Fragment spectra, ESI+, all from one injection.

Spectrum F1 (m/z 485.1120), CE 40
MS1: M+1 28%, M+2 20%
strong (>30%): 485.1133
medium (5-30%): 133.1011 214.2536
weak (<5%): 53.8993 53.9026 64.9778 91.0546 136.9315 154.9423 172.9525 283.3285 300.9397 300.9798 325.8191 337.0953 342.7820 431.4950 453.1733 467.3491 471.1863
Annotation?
Fragments with one fitting formula: 133.1011 C10H13+, 91.0546 C7H7+. Observed at 8.7 min.

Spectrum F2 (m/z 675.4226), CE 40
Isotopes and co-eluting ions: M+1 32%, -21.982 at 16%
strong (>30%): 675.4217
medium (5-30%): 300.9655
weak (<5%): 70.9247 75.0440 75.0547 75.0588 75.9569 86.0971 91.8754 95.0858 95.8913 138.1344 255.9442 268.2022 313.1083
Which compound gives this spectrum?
Fragments with one fitting formula: 95.0858 C7H11+, 86.0971 C5H12N+, 75.0547 C2H7N2O+, 75.0440 C3H7O2+. Observed at 8.7 min.

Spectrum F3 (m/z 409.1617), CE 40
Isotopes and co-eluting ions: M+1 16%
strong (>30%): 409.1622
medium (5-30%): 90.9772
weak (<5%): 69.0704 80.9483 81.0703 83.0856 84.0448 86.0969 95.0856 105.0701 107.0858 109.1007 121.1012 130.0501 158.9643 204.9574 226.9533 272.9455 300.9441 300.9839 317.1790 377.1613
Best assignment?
Fragments with one fitting formula: 130.0501 C5H8NO3+, 121.1012 C9H13+, 109.1007 C8H13+, 107.0858 C8H11+, 105.0701 C8H9+, 95.0856 C7H11+, 86.0969 C5H12N+, 84.0448 C4H6NO+, 83.0856 C6H11+, 81.0703 C6H9+, 69.0704 C5H9+. Observed at 8.7 min.

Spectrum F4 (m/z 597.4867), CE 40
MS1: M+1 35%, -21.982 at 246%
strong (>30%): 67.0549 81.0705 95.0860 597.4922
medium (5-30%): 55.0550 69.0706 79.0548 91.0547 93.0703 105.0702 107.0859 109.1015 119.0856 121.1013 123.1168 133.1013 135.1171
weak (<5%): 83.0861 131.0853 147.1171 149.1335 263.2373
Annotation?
Ion formula probably C39H65O4+. Observed at 8.7 min.
Peak formulas, by exact mass: 55.0550 C4H7+; 67.0549 C5H7+; 69.0706 C5H9+; 79.0548 C6H7+; 81.0705 C6H9+; 83.0861 C6H11+; 91.0547 C7H7+; 93.0703 C7H9+; 95.0860 C7H11+; 105.0702 C8H9+; 107.0859 C8H11+; 109.1015 C8H13+; 119.0856 C9H11+; 121.1013 C9H13+; 123.1168 C9H15+; 131.0853 C10H11+; 133.1013 C10H13+; 135.1171 C10H15+; 147.1171 C11H15+; 149.1335 C11H17+; 263.2373 C18H31O+; 597.4922 C39H65O4+ precursor

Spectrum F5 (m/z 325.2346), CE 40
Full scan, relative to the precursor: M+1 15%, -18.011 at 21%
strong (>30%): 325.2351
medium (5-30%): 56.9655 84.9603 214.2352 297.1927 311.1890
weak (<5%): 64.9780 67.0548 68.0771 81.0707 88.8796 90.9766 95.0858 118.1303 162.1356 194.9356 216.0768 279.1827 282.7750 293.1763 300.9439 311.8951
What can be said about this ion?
Fragments with one fitting formula: 95.0858 C7H11+, 81.0707 C6H9+, 67.0548 C5H7+. Observed at 8.7 min.

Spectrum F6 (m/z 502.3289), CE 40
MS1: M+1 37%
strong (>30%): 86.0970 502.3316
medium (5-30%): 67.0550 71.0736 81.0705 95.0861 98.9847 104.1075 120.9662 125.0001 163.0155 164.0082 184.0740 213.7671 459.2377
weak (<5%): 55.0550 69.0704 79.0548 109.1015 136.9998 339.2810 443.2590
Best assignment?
Ion C26H49NO6P+, likely [M+H]+ of C26H48NO6P; structure open. Likely class: Glycerophospholipids. Observed at 8.7 min.
Peak formulas, by exact mass: 55.0550 C4H7+; 67.0550 C5H7+; 69.0704 C5H9+; 79.0548 C6H7+; 81.0705 C6H9+; 86.0970 C5H12N+; 95.0861 C7H11+; 98.9847 H4O4P+; 104.1075 C5H14NO+; 109.1015 C8H13+; 125.0001 C2H6O4P+; 136.9998 C3H6O4P+; 163.0155 C5H8O4P+; 184.0740 C5H15NO4P+; 502.3316 C26H49NO6P+ precursor

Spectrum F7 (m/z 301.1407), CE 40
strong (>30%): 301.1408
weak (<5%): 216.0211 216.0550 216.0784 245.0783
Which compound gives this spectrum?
The ion is C16H22NaO4+. The spectrum may be mixed. Observed at 8.7 min.

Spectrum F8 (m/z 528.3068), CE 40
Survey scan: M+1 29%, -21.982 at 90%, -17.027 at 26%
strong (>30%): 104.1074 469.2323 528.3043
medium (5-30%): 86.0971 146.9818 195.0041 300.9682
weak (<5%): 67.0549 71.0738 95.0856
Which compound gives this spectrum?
Ion C25H48NNaO7P+, likely [M+Na]+ of C25H48NO7P; structure open. Likely class: Glycerophospholipids. Observed at 8.7 min.
Peak formulas, by exact mass: 67.0549 C5H7+; 86.0971 C5H12N+; 95.0856 C7H11+; 104.1074 C5H14NO+; 146.9818 C2H5NaO4P+; 195.0041 C3H9NaO6P+; 469.2323 C22H39NaO7P+ (loss of C3H9N); 528.3043 C25H48NNaO7P+ precursor

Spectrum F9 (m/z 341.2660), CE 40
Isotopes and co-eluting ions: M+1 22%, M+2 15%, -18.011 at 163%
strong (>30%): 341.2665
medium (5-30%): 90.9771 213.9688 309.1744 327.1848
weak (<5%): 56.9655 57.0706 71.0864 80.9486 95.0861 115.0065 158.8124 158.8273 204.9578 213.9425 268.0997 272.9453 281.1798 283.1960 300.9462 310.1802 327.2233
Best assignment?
Ion formula probably C18H38NaO4+. Possibly formed in the source. Observed at 8.7 min.

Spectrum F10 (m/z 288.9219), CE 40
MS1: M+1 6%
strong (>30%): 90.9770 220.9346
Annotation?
Likely inorganic or metal-containing ion. Observed at 8.7 min.

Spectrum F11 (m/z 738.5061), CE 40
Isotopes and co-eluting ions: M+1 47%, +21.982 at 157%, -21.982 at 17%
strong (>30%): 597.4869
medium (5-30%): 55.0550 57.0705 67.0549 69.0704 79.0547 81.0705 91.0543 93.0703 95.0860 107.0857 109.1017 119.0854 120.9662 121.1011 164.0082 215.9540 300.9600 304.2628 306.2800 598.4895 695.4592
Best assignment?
Probably PE 34:2, C39H74NO8P, as [M+Na]+. This ion alone may not settle the call. Observed at 8.7 min.
Peak formulas, by exact mass: 55.0550 C4H7+; 57.0705 C4H9+; 67.0549 C5H7+; 69.0704 C5H9+; 79.0547 C6H7+; 81.0705 C6H9+; 91.0543 C7H7+; 93.0703 C7H9+; 95.0860 C7H11+; 107.0857 C8H11+; 109.1017 C8H13+; 119.0854 C9H11+; 121.1011 C9H13+; 164.0082 C2H8NNaO4P+; 306.2800 C20H36NO+

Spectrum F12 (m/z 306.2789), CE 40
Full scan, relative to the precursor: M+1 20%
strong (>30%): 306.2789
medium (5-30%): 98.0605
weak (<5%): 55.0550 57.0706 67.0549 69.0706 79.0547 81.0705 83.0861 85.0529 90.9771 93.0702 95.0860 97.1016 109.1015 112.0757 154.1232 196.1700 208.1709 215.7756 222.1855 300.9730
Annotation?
Ion C20H36NO+, likely [M+H]+ of C20H35NO; structure open. Observed at 8.7 min.
Possible structures for C20H35NO [M+H]+ (probability): 30% 2-[(8Z,11Z)-heptadeca-8,11-dienyl]-4,5-dihydro-1,3-oxazole, CCCCCC=CCC=CCCCCCCCC1=NCCO1; 70% something else
Peak formulas, by exact mass: 55.0550 C4H7+; 57.0706 C4H9+; 67.0549 C5H7+; 69.0706 C5H9+; 79.0547 C6H7+; 81.0705 C6H9+; 83.0861 C6H11+; 93.0702 C7H9+; 95.0860 C7H11+; 97.1016 C7H13+; 98.0605 C5H8NO+; 109.1015 C8H13+; 112.0757 C6H10NO+; 154.1232 C9H16NO+; 196.1700 C12H22NO+; 208.1709 C13H22NO+ (loss of C7H14); 222.1855 C14H24NO+ (loss of C6H12); 306.2789 C20H36NO+ precursor

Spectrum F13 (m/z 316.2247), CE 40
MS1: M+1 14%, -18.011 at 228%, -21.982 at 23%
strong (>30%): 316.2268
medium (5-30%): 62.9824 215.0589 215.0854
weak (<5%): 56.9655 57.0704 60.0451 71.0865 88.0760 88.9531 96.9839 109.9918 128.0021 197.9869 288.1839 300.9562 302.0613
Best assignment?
The ion is C18H31NNaO2+. This ion alone may not settle the call. Observed at 8.7 min.

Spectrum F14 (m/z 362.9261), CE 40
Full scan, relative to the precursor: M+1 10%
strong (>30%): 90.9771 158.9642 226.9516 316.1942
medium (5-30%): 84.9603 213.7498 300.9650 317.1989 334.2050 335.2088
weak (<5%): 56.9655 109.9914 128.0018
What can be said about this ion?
Likely inorganic or metal-containing ion. Observed at 8.7 min.

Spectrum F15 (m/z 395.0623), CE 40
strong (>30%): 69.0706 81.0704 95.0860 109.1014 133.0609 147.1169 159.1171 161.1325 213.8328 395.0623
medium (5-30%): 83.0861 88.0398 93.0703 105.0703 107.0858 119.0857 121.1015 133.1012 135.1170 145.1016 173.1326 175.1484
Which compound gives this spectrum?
Fragments with one fitting formula: 173.1326 C13H17+, 161.1325 C12H17+, 159.1171 C12H15+, 147.1169 C11H15+, 145.1016 C11H13+, 135.1170 C10H15+, 133.1012 C10H13+, 121.1015 C9H13+, 119.0857 C9H11+, 109.1014 C8H13+, 107.0858 C8H11+, 105.0703 C8H9+, 95.0860 C7H11+, 93.0703 C7H9+, 88.0398 C3H6NO2+, 83.0861 C6H11+, 81.0704 C6H9+, 69.0706 C5H9+. The spectrum may be mixed. Observed at 8.7 min.

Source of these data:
Organism: Triticum aestivum
Mass spectrometer: Thermo Q Exactive HF-X Orbitrap
Run details: method: positive polarity, C18; extract: 80% methanol; material: grain; strain: Zhengmai 7698; chromatography: Reversed phase; Thermo Hypersil GOLD C18 (100 x 2.1mm, 1.9um); sample source: wheat grains
Title: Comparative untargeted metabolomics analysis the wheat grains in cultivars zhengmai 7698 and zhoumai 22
